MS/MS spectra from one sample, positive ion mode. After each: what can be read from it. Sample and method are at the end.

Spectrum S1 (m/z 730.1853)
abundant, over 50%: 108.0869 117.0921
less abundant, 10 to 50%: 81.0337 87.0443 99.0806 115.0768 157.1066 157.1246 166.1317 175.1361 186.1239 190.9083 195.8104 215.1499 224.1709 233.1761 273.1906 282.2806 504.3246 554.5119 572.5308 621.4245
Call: Main product ions: 233.1761 C12H25O4+, 117.0921 C6H13O2+, 115.0768 C6H11O2+, 81.0337 C5H5O+. Tentative composition C30H36NO20+. Eluted at 8.2 min.

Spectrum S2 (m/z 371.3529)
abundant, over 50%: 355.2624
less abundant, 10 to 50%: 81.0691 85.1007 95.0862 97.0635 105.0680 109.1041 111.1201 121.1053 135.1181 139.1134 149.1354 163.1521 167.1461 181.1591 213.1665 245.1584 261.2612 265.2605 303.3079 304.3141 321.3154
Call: Tentative composition C23H47O3+. Much of the strong signal is not assigned to this ion. Eluted at 8.2 min.

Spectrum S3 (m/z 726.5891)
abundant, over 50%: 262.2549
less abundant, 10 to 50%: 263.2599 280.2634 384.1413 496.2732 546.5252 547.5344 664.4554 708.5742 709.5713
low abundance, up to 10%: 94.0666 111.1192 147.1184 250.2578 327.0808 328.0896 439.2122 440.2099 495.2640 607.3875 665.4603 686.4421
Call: Likely formula C42H79NO8 ([M+H]+, ion C42H80NO8+). A better scan would help confirm this. Eluted at 9.1 min.

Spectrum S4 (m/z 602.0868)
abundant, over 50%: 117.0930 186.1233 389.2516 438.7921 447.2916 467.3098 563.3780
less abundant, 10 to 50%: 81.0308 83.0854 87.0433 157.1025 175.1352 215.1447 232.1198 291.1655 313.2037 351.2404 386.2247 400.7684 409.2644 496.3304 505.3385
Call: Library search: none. No formula scored well. By mass alone: 157.1025 C12H13+, 83.0854 C6H11+. Eluted at 9.4 min.

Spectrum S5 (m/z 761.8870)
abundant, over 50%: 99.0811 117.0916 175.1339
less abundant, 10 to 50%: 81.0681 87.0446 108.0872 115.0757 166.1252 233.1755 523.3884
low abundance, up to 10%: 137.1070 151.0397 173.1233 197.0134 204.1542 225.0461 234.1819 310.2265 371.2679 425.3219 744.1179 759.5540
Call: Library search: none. No formula scored well. By mass alone: 117.0916 C6H13O2+, 115.0757 C6H11O2+, 99.0811 C6H11O+, 87.0446 C4H7O2+. Eluted at 9.7 min.

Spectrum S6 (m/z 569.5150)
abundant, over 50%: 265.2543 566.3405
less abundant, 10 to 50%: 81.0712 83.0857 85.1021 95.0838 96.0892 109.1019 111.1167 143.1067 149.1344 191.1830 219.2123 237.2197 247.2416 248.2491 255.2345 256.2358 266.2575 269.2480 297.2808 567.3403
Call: Tentative composition C35H69O5+. Eluted at 9.7 min.

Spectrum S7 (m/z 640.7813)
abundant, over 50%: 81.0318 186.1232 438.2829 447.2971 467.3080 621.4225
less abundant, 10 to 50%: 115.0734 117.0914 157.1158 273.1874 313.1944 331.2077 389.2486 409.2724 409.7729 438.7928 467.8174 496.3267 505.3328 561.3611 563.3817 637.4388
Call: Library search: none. No formula scored well. By mass alone: 117.0914 C6H13O2+. Eluted at 9.9 min.

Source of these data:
Source: Homo sapiens
Instrument: maXis
Preparation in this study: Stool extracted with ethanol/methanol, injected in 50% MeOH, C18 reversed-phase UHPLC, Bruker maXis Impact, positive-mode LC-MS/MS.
Extract: ethanol extraction
Material: stool
Recent antibiotic use: <1 week
Clinical group: rotavirus vaccine non-responder
Data set: CMI - UVA Fecal Metabolomics 10.11.2018
